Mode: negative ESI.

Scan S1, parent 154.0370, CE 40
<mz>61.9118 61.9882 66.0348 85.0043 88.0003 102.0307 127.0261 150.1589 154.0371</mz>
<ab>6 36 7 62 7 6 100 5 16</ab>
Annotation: Precursor loses HCN to 127.0261. Formula: undetermined. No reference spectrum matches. The spectrum may be mixed. RT = 21.8 min

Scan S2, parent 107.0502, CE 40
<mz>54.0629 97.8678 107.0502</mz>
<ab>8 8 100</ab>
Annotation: Composition C7H7O-; not identified further. Possibly formed in the source. RT = 21.8 min

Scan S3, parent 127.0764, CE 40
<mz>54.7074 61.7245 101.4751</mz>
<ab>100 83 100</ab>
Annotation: Ion formula probably C7H11O2-. Possibly formed in the source. RT = 21.8 min

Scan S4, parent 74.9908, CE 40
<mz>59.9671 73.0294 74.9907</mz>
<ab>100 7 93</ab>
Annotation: Likely formula C2H4OS ([M-H]-, ion C2H3OS-). Confidence 0.88. The spectrum may be mixed. RT = 21.8 min.
Candidates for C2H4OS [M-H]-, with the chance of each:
Thioacetic acid, CC(=O)S 0.49
something else 0.51

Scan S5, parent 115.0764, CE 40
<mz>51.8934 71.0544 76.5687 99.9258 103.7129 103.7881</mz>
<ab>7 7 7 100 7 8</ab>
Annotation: Ion formula probably C6H11O2-. Much of the strong signal is not assigned to this ion. RT = 21.8 min

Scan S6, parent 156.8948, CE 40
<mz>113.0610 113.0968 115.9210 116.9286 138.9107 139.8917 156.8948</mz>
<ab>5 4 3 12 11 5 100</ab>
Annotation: Likely inorganic or metal-containing ion. Confidence 0.80. The spectrum may be mixed. RT = 21.8 min

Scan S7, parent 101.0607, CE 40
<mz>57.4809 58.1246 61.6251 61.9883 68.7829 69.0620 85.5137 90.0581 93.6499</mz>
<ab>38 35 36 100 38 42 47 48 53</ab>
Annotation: Ion formula probably C5H9O2-. Much of the strong signal is not assigned to this ion. RT = 21.8 min

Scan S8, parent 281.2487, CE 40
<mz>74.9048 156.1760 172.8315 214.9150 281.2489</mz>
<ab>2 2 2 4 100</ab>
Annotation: Composition C18H33O2-; not identified further. RT = 21.9 min

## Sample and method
Mass spectrometer: Thermo Q Exactive HF-X Orbitrap
Study design: Mice were infected intraperitoneally with Escherichia coli and serum was collected 48 hours later to study changes in microbial metabolites. Infected mice are compared with uninfected controls by non-targeted metabolomics.
Run type: pooled QC
Method: negative ion data-dependent MS/MS
Sample: chromatography: HILIC; SeQuant ZIC- pHILIC (150 x 2.1mm,5um); material: Blood (serum)
Study: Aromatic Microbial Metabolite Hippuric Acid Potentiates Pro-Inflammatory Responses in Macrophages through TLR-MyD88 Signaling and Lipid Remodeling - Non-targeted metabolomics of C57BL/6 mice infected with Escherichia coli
